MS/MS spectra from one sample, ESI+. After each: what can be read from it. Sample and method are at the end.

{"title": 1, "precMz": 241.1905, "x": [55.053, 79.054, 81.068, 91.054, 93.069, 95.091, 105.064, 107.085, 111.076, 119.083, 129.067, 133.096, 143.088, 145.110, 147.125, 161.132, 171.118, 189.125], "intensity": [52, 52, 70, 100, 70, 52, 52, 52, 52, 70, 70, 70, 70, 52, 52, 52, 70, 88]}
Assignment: Ion formula probably C13H25N2O2+. The call may need more than this one scan. Some main peaks are unassigned, so the spectrum may be mixed. The spectrum may be mixed. Retention 49 s.

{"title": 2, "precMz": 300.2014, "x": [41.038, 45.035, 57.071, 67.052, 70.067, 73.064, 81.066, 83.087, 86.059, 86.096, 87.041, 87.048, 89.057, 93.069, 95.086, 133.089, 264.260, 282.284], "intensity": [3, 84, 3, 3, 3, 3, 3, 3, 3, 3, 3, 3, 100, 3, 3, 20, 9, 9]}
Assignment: Ion formula probably C12H30NO7+. This ion alone may not settle the call. Some main peaks are unassigned, so the spectrum may be mixed. Retention 51 s.

{"title": 3, "precMz": 239.1486, "x": [43.020, 44.902, 45.034, 55.051, 57.066, 67.051, 69.064, 71.080, 73.067, 81.064, 85.069, 89.057, 95.080, 107.051, 133.083, 137.054, 145.071], "intensity": [3, 3, 100, 3, 3, 5, 3, 3, 3, 3, 3, 34, 5, 3, 5, 3, 3], "ion": ["", "", "C2H5O+", "", "", "", "", "", "", "", "", "", "", "", "", "", ""]}
Assignment: Likely formula C10H22O6 ([M+H]+, ion C10H23O6+). This scan alone may not settle the call. Confidence 0.92. Retention 51 s.
Candidates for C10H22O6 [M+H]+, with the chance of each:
0.46 pentaethylene glycol, OCCOCCOCCOCCOCCO
0.54 other

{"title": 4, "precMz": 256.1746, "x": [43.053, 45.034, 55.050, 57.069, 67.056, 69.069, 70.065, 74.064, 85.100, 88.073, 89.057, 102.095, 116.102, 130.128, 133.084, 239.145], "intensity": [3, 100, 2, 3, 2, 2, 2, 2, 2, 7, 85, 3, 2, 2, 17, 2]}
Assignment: Composition C10H26NO6+; not identified further. This ion alone may not settle the call. The spectrum may be mixed. Retention 54 s.

{"title": 5, "precMz": 306.2630, "x": [43.057, 70.067, 71.090, 119.084, 132.092, 146.102, 156.063, 200.195, 244.226], "intensity": [14, 14, 14, 14, 14, 14, 14, 29, 100], "ion": ["", "", "", "C9H11+", "", "", "", "", "C14H30NO2+ (C2H6O2 lost)"]}
Assignment: [M+H]+ of C16H35NO4; best candidate, uncertain: 2-[2-[2-(2-hydroxyethoxy)ethyl-octylamino]ethoxy]ethanol, CCCCCCCCN(CCOCCO)CCOCCO. This scan alone may not settle the call. Confidence 0.54. Retention 49 s.
Candidates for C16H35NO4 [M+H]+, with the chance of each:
0.54 2-[2-[2-(2-hydroxyethoxy)ethyl-octylamino]ethoxy]ethanol, CCCCCCCCN(CCOCCO)CCOCCO
0.46 other

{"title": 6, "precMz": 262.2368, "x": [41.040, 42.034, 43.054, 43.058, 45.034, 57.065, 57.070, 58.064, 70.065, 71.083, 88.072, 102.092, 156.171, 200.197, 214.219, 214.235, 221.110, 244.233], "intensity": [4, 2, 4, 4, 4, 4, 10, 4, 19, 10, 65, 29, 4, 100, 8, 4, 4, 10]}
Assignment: Composition C14H32NO3+; not identified further. This scan alone may not settle the call. Some main peaks are unassigned, so the spectrum may be mixed. Retention 53 s.

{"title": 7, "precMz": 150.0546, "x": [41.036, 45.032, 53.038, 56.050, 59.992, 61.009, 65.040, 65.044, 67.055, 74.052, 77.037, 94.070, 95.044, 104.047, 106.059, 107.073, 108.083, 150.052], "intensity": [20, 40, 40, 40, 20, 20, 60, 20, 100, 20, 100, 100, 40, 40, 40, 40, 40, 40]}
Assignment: Composition C8H8NO2+; not identified further. Some main peaks are unassigned, so the spectrum may be mixed. Retention 48 s.

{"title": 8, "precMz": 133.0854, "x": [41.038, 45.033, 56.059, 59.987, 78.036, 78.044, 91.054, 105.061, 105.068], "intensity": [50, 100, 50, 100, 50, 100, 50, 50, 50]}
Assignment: Composition C6H13O3+; not identified further. Possibly formed in the source. Some main peaks are unassigned, so the spectrum may be mixed. Retention 53 s.

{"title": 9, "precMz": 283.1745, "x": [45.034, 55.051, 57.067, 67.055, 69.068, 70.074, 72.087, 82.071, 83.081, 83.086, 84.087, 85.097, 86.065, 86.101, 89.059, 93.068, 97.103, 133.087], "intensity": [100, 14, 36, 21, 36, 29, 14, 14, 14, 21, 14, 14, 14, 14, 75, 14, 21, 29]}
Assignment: Composition C12H27O7+; not identified further. This scan alone may not settle the call. Some main peaks are unassigned, so the spectrum may be mixed. Retention 49 s.

{"title": 10, "precMz": 221.0914, "x": [55.053, 57.070, 67.055, 69.071, 74.024, 79.054, 81.068, 83.090, 95.085, 104.050, 107.048, 130.065, 132.042, 157.073, 158.057, 175.085, 176.148, 204.135], "intensity": [7, 7, 10, 10, 10, 7, 17, 7, 13, 10, 68, 100, 65, 25, 67, 13, 13, 13], "ion": ["C4H7+", "C4H9+", "C5H7+", "C5H9+", "C2H4NO2+", "C6H7+", "", "", "C7H11+", "C7H6N+", "C7H7O+", "C9H8N+ (C2H5NO3 lost)", "", "", "", "C10H11N2O+ (CH2O2 lost)", "", ""]}
Assignment: Likely formula C11H12N2O3 ([M+H]+, ion C11H13N2O3+). This scan alone may not settle the call. Confidence 0.92. Retention 49 s.
Candidates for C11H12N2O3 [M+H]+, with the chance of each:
0.42 Oxindolylalanine, NC(CC1C(=O)Nc2ccccc21)C(=O)O
0.07 O=C(O)C1CC2c3ccccc3NOC2N1
0.03 O=C(O)C1CC2(O)c3ccccc3NC2N1
0.03 O=C(O)C1NC2Nc3ccccc3C2C1O
0.45 other

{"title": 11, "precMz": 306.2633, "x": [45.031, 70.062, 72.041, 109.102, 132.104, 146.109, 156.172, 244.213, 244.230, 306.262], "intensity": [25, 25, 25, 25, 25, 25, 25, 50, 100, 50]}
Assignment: Composition C16H36NO4+; not identified further. This scan alone may not settle the call. Some main peaks are unassigned, so the spectrum may be mixed. The spectrum may be mixed. Retention 47 s.

{"title": 12, "precMz": 327.1995, "x": [45.034, 57.067, 59.045, 69.064, 71.087, 77.042, 81.067, 88.021, 89.059, 98.982, 116.058, 123.108, 131.083, 133.084, 153.067, 215.017, 251.044, 267.084], "intensity": [100, 6, 6, 6, 6, 11, 6, 11, 88, 52, 6, 6, 6, 22, 22, 22, 11, 11], "ion": ["C2H5O+", "", "", "", "C5H11+", "", "", "", "C4H9O2+", "", "", "", "", "", "", "", "", ""]}
Assignment: [M+H]+ of C14H30O8; best candidate, uncertain: heptaethylene glycol, OCCOCCOCCOCCOCCOCCOCCO. This ion alone may not settle the call. Confidence 0.54. Retention 50 s.

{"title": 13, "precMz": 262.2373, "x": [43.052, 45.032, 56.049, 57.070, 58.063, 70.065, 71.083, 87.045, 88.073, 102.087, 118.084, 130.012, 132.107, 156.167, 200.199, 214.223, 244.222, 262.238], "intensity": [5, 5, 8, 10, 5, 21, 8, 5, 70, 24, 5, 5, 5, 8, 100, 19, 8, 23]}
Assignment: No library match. Formula: undetermined. Low-mass fragments fit 57.070 C4H9+, 56.049 C3H6N+, 45.032 C2H5O+. Retention 51 s.

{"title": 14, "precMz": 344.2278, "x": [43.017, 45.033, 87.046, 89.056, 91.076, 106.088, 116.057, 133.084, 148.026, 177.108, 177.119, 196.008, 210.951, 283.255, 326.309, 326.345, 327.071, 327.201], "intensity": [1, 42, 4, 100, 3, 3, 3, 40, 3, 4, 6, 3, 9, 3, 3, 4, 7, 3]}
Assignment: Composition C14H34NO8+; not identified further. This scan alone may not settle the call. Some main peaks are unassigned, so the spectrum may be mixed. Retention 48 s.

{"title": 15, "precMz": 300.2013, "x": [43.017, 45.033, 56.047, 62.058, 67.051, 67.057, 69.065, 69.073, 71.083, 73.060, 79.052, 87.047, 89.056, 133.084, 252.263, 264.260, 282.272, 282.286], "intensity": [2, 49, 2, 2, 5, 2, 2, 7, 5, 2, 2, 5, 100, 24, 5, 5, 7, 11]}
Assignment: Ion formula probably C12H30NO7+. This ion alone may not settle the call. Some main peaks are unassigned, so the spectrum may be mixed. Retention 50 s.

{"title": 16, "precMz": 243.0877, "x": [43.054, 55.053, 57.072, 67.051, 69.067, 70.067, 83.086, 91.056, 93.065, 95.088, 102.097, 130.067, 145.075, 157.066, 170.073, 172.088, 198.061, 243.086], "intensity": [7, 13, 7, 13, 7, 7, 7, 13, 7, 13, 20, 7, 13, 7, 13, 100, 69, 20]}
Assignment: [M+H]+ of C12H10N4O2, probably lumichrome, Cc1cc2nc3[nH]c(=O)[nH]c(=O)c3nc2cc1C. Retention 50 s.

{"title": 17, "precMz": 256.1738, "x": [41.037, 43.016, 43.051, 45.034, 55.052, 57.072, 69.064, 70.061, 71.087, 79.053, 81.072, 87.050, 88.076, 89.057, 102.087, 116.107, 133.083, 144.133], "intensity": [2, 2, 2, 100, 2, 6, 2, 2, 4, 2, 2, 4, 11, 78, 6, 4, 6, 4], "ion": ["", "", "", "C2H5O+", "", "", "", "", "C5H11+", "", "", "", "", "", "", "", "", ""]}
Assignment: Tentatively pentaethylene glycol, OCCOCCOCCOCCOCCO or a related isomer (C10H22O6, [M+NH4]+). This ion alone may not settle the call. Confidence 0.51. The spectrum may be mixed. Retention 50 s.

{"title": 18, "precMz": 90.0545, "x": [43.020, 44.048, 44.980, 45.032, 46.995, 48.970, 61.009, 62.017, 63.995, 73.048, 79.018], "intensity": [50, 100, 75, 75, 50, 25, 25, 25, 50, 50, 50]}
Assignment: Ion formula probably C3H8NO2+. This scan alone may not settle the call. Some main peaks are unassigned, so the spectrum may be mixed. Retention 51 s.

{"title": 19, "precMz": 283.1748, "x": [43.017, 45.033, 55.054, 57.071, 69.069, 70.073, 71.082, 83.085, 84.089, 89.061, 93.072, 95.085, 96.089, 97.067, 111.118, 133.087, 149.131, 150.131], "intensity": [6, 100, 4, 13, 17, 4, 4, 7, 4, 70, 4, 4, 6, 4, 4, 6, 4, 6], "ion": ["C2H3O+", "C2H5O+", "C4H7+", "C4H9+", "C5H9+", "", "", "C6H11+", "", "", "", "C7H11+", "", "", "C8H15+", "", "C11H17+", ""]}
Assignment: [M+H]+ of C12H26O7; best candidate, uncertain: Hexaethylene glycol, OCCOCCOCCOCCOCCOCCO. Class: Organooxygen compounds. This scan alone may not settle the call. Confidence 0.68. Retention 52 s.
Candidates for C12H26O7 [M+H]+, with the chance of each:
0.68 Hexaethylene glycol, OCCOCCOCCOCCOCCOCCO
0.32 other

{"title": 20, "precMz": 239.1482, "x": [41.034, 43.020, 43.058, 45.033, 55.055, 57.066, 67.052, 69.065, 81.071, 83.089, 85.065, 87.043, 89.057, 95.077, 109.095, 109.107, 133.084], "intensity": [3, 3, 3, 100, 5, 3, 5, 5, 5, 5, 3, 3, 39, 5, 3, 5, 8], "ion": ["", "", "", "C2H5O+", "C4H7+", "", "", "", "C6H9+", "", "", "", "", "", "", "", ""]}
Assignment: [M+H]+ of C10H22O6, probably pentaethylene glycol, OCCOCCOCCOCCOCCO. Class: Organooxygen compounds. This scan alone may not settle the call. Confidence 0.76. Retention 50 s.
Candidates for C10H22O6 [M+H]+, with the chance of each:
0.76 pentaethylene glycol, OCCOCCOCCOCCOCCO
0.24 other

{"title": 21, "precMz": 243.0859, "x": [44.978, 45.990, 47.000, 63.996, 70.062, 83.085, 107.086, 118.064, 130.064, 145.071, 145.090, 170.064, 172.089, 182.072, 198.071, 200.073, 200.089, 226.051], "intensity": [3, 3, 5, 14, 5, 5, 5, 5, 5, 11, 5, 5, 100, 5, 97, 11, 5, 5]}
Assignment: Ion formula probably C12H11N4O2+. This scan alone may not settle the call. Some main peaks are unassigned, so the spectrum may be mixed. Retention 52 s.

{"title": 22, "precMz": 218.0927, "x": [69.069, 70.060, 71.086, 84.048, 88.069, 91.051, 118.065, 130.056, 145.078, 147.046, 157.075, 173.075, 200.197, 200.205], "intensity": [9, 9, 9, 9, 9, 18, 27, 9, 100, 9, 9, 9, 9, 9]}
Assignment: Ion formula probably C11H12N3O2+. Some main peaks are unassigned, so the spectrum may be mixed. Retention 51 s.

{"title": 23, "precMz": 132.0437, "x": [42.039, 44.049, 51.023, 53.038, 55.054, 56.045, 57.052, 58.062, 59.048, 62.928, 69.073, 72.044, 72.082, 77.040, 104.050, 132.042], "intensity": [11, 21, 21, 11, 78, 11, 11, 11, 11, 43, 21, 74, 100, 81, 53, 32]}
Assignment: Ion formula probably C8H6NO+. This ion alone may not settle the call. Some main peaks are unassigned, so the spectrum may be mixed. Retention 49 s.

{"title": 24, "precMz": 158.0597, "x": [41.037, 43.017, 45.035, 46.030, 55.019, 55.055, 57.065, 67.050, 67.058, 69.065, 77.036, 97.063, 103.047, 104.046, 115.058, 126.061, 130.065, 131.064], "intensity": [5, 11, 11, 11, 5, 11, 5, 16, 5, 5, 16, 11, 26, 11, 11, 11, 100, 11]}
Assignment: Ion formula probably C10H8NO+. Retention 49 s.

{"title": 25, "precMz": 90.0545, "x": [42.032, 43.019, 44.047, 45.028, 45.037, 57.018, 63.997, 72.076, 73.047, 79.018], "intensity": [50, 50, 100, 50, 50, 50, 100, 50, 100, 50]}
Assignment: Ion formula probably C3H8NO2+. Some main peaks are unassigned, so the spectrum may be mixed. Retention 50 s.

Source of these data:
Sample origin: Homo sapiens
Instrument: ABI Sciex 6600 TripleTOF
Genotype: wild type
Strain: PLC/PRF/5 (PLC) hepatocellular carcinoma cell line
Material: Cultured cells
Sample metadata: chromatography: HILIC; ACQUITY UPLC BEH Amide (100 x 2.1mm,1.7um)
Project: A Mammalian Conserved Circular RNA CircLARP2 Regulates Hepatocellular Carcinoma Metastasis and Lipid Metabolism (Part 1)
